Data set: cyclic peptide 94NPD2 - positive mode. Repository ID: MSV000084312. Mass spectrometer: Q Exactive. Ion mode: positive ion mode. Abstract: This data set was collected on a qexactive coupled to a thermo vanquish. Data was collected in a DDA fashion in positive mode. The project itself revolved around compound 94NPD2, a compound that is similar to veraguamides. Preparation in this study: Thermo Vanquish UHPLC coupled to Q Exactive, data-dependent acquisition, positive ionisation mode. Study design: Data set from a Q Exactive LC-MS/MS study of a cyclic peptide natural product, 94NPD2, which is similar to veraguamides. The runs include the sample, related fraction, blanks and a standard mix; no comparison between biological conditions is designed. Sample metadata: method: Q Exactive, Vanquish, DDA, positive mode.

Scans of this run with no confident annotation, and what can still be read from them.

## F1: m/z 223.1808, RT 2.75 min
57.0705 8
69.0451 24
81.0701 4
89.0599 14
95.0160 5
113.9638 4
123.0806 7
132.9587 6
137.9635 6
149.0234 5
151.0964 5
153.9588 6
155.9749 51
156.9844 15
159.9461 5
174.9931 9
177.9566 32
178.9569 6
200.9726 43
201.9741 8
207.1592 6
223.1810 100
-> Best ion formula, uncertain: C13H23N2O+. This spectrum alone may not be enough to confirm it. Some main peaks are unassigned, so the spectrum may be mixed.

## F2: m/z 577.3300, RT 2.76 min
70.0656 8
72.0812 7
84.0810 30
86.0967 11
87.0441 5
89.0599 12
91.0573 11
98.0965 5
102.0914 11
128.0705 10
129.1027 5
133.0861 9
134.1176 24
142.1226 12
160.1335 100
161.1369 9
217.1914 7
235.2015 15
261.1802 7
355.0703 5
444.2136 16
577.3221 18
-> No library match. No confident formula. Low-mass fragments fit 134.1176 C6H16NO2+, 98.0965 C6H12N+, 89.0599 C4H9O2+, 87.0441 C4H7O2+, 86.0967 C5H12N+, 84.0810 C5H10N+, 72.0812 C4H10N+, 70.0656 C4H8N+. Often a marker: 84.0810 (lysine or pipecolate immonium); isomers are possible.

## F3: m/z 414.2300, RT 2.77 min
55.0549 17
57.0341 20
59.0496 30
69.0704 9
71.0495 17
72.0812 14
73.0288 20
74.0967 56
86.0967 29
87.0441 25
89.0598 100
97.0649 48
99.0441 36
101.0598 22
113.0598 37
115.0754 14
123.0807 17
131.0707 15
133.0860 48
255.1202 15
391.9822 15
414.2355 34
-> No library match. Candidate ion formulas, none certain: C21H36NO5S+ 0.32; C24H32NO5+ 0.18. Low-mass fragments fit 131.0707 C6H11O3+, 123.0807 C8H11O+, 89.0598 C4H9O2+, 87.0441 C4H7O2+, 86.0967 C5H12N+, 74.0967 C4H12N+, 73.0288 C3H5O2+, 72.0812 C4H10N+, 71.0495 C4H7O+, 69.0704 C5H9+, 59.0496 C3H7O+, 57.0341 C3H5O+, 55.0549 C4H7+. Often a marker: 89.0598 (polyethylene glycol unit), 86.0967 (leucine or isoleucine immonium); isomers are possible.

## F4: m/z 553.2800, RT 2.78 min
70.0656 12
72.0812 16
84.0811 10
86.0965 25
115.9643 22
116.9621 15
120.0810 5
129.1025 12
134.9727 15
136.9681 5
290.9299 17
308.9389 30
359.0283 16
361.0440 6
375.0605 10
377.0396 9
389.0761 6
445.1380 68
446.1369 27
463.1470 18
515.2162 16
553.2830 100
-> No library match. No confident formula. Low-mass fragments fit 120.0810 C8H10N+, 86.0965 C5H12N+, 84.0811 C5H10N+, 72.0812 C4H10N+, 70.0656 C4H8N+. Often a marker: 86.0965 (leucine or isoleucine immonium), 84.0811 (lysine or pipecolate immonium), 70.0656 (proline immonium); isomers are possible.

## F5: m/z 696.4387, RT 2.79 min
87.0442 16 C4H7O2+
89.0599 100 C4H9O2+ from *CCOCCO
90.0631 4
131.0705 4 C6H11O3+
133.0860 58 C6H13O3+ from *CCOCCOCCO
134.0893 4
177.1123 14 C8H17O4+ from *CCOCCOCCOCCO
-> Likely HO-PEG15-OH, OCCOCCOCCOCCOCCOCCOCCOCCOCCOCCOCCOCCOCCOCCOCCO (C30H62O16, [M+NH4]+).
Structure candidates for C30H62O16 [M+NH4]+, most likely first: HO-PEG15-OH, OCCOCCOCCOCCOCCOCCOCCOCCOCCOCCOCCOCCOCCOCCOCCO (0.89) | something else (0.11)

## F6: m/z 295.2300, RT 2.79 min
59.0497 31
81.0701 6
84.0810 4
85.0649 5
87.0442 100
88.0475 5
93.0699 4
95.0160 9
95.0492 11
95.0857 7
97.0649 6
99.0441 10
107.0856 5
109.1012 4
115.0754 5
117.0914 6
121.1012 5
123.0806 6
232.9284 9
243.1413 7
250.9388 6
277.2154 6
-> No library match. No confident formula. Low-mass fragments fit 95.0857 C7H11+, 87.0442 C4H7O2+, 81.0701 C6H9+, 59.0497 C3H7O+.

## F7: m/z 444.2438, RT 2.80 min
59.0609 3
73.0288 100 C3H5O2+
74.0322 4
87.0443 6 C4H7O2+
89.0599 42 C4H9O2+
91.0575 3
117.0548 3
133.0860 30 C6H13O3+
177.1123 9 C8H17O4+
205.1073 6 C9H17O5+
371.2281 10 C16H35O9+
399.2229 3
444.2465 4 precursor
-> C18H38NO11+; most likely C18H34O11 as [M+NH4]+. No structure assigned.
Structure candidates for C18H34O11 [M+NH4]+, most likely first: O=C(O)CCOCCOCCOCCOCCOCCOCCOCCC(=O)O (0.15) | O=COCCOCCOCCOCCOCCOCCOCCOCCOC=O (in silico) (0.14) | something else (0.71)

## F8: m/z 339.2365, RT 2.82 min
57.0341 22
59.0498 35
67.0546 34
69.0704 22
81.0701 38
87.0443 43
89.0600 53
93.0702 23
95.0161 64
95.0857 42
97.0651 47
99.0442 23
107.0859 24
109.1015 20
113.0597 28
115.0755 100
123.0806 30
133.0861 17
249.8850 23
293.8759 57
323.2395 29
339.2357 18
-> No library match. No confident formula. Low-mass fragments fit 109.1015 C8H13+, 107.0859 C8H11+, 97.0651 C6H9O+, 95.0857 C7H11+, 93.0702 C7H9+, 89.0600 C4H9O2+, 87.0443 C4H7O2+, 81.0701 C6H9+, 69.0704 C5H9+, 67.0546 C5H7+, 59.0498 C3H7O+, 57.0341 C3H5O+. Often a marker: 89.0600 (polyethylene glycol unit); isomers are possible.

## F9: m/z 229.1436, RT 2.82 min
67.0546 23 C5H7+
69.0703 12 C5H9+
77.0057 15
81.0701 27 C6H9+
93.0702 15 C7H9+
95.0160 100
95.0857 28 C7H11+
97.0648 13 C6H9O+
107.0857 19 C8H11+
109.1013 41 C8H13+
121.1012 15 C9H13+
133.1015 12 C10H13+
133.9882 16
137.0963 16 C9H13O+
139.0232 12
163.9648 12
165.9626 13
177.1275 17
195.1381 44
207.9730 13
212.1651 13
229.1428 37 precursor
-> Best ion formula, uncertain: C12H21O4+.

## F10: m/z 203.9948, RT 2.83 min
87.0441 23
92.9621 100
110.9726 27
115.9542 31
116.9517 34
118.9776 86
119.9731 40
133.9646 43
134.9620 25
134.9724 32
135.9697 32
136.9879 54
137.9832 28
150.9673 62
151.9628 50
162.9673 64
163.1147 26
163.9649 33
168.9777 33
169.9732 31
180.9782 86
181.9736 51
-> Reads as inorganic or metal-containing ion.

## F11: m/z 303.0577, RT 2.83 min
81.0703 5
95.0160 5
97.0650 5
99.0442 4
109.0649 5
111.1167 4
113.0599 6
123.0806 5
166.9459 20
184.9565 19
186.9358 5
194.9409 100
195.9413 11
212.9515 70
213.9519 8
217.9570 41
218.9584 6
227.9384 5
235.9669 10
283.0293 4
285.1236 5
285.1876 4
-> Reads as inorganic or metal-containing ion.

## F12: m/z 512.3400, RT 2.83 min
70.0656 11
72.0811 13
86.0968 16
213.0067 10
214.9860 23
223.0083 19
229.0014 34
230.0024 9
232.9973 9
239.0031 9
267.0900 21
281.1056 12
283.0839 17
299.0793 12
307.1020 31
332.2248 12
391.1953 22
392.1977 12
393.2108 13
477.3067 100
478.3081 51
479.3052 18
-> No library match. No confident formula. Low-mass fragments fit 86.0968 C5H12N+, 72.0811 C4H10N+, 70.0656 C4H8N+. Often a marker: 86.0968 (leucine or isoleucine immonium); isomers are possible.

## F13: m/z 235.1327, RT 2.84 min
57.0704 17 C4H9+
95.0160 18
95.0855 11 C7H11+
101.0598 28 C5H9O2+
115.9641 11
123.0809 12 C8H11O+
137.0961 20 C9H13O+
151.0757 17 C9H11O2+
159.1172 9 C12H15+
161.0600 8 C10H9O2+
177.0913 13 C11H13O2+
179.0705 100 C10H11O3+
179.1066 55 C11H15O2+
180.0766 23
193.0855 11 C11H13O3+
194.9409 9
195.0877 24
201.1304 14
212.9506 11
213.9410 51
217.1226 11 C14H17O2+
235.1328 49 precursor
-> C14H19O3+; most likely C14H18O3 as [M+H]+. No structure assigned.

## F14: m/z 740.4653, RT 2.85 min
87.0443 18 C4H7O2+
89.0598 100 C4H9O2+ from *CCOCCO
90.0631 4
131.0703 5 C6H11O3+
133.0860 59 C6H13O3+ from *CCOCCOCCO
134.0893 4
177.1123 14 C8H17O4+ from *CCOCCOCCOCCO
-> Likely HO-PEG16-OH, OCCOCCOCCOCCOCCOCCOCCOCCOCCOCCOCCOCCOCCOCCOCCOCCO (C32H66O17, [M+NH4]+). Likely class: Organooxygen compounds.
Structure candidates for C32H66O17 [M+NH4]+, most likely first: HO-PEG16-OH, OCCOCCOCCOCCOCCOCCOCCOCCOCCOCCOCCOCCOCCOCCOCCOCCO (0.84) | something else (0.16)

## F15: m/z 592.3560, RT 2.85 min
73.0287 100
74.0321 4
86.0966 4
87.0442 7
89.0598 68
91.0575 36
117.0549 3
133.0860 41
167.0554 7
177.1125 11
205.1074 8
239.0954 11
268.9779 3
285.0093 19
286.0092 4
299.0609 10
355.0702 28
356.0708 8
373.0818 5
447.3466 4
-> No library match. No confident formula. Low-mass fragments fit 89.0598 C4H9O2+, 87.0442 C4H7O2+, 73.0287 C3H5O2+. Often a marker: 89.0598 (polyethylene glycol unit); isomers are possible.

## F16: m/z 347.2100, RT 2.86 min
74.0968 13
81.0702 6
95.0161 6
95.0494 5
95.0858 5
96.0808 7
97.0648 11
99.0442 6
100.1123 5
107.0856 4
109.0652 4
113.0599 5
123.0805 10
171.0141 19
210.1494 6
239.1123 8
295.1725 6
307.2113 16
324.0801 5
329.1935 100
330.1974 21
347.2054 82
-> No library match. No confident formula. Low-mass fragments fit 100.1123 C6H14N+, 96.0808 C6H10N+, 95.0494 C6H7O+, 81.0702 C6H9+, 74.0968 C4H12N+.

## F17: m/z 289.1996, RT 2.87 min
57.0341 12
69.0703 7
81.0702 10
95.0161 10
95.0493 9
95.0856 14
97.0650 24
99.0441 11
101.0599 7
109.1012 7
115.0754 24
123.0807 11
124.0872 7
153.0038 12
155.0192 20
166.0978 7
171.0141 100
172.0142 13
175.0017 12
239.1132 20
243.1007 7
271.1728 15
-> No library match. No confident formula. Low-mass fragments fit 109.1012 C8H13+, 95.0856 C7H11+, 81.0702 C6H9+, 69.0703 C5H9+, 57.0341 C3H5O+.

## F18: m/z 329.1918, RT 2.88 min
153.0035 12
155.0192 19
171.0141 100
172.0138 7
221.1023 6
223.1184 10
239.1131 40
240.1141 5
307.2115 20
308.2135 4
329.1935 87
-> Best ion formula, uncertain: C15H30NaO6+. This ion alone may not settle the call. Some main peaks are unassigned, so the spectrum may be mixed.

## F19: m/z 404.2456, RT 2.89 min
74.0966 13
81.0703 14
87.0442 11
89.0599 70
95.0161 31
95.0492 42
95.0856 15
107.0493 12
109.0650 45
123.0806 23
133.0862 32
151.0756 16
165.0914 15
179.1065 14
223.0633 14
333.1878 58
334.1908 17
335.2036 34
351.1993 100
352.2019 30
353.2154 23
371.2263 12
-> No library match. Candidate ion formulas, none certain: C20H38NO5S+ 0.32. Low-mass fragments fit 95.0856 C7H11+, 89.0599 C4H9O2+, 87.0442 C4H7O2+, 81.0703 C6H9+, 74.0966 C4H12N+. Often a marker: 89.0599 (polyethylene glycol unit); isomers are possible.

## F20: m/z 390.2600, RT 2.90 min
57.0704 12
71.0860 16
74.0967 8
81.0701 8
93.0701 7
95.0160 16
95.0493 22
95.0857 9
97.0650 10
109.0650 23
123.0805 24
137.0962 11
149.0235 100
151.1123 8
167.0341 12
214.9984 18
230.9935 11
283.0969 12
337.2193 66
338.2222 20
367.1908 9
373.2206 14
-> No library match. No confident formula. Low-mass fragments fit 151.1123 C10H15O+, 95.0857 C7H11+, 93.0701 C7H9+, 81.0701 C6H9+, 74.0967 C4H12N+, 71.0860 C5H11+, 57.0704 C4H9+.

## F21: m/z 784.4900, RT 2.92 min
70.0656 4
72.0812 3
73.0651 4
86.0965 6
87.0443 24 C4H7O2+
89.0599 100 C4H9O2+ from *CCOCCO
90.0632 5
129.1026 4
131.0704 6 C6H11O3+
133.0861 62 C6H13O3+ from *CCOCCOCCO
134.0892 4
175.0969 4
177.1125 15 C8H17O4+ from *CCOCCOCCOCCO
-> Likely HO-PEG17-OH, OCCOCCOCCOCCOCCOCCOCCOCCOCCOCCOCCOCCOCCOCCOCCOCCOCCO (C34H70O18, [M+NH4]+).
Structure candidates for C34H70O18 [M+NH4]+, most likely first: HO-PEG17-OH, OCCOCCOCCOCCOCCOCCOCCOCCOCCOCCOCCOCCOCCOCCOCCOCCOCCO (0.86) | something else (0.14)

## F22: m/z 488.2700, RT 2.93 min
73.0288 100 C3H5O2+
74.0320 4
87.0442 5 C4H7O2+
89.0599 32 C4H9O2+
133.0861 23 C6H13O3+
177.1125 6 C8H17O4+
205.1072 7 C9H17O5+
415.2534 3
488.2722 4 precursor
-> Best ion formula, uncertain: C20H42NO12+.
Structure candidates for C20H38O12 [M+NH4]+, most likely first: O=COCCOCCOCCOCCOCCOCCOCCOCCOCCOC=O (in silico) (0.12) | O=C(O)CCOCCOCCOCCOCCOCCOCCOCCOCCC(=O)O (0.07) | something else (0.81)
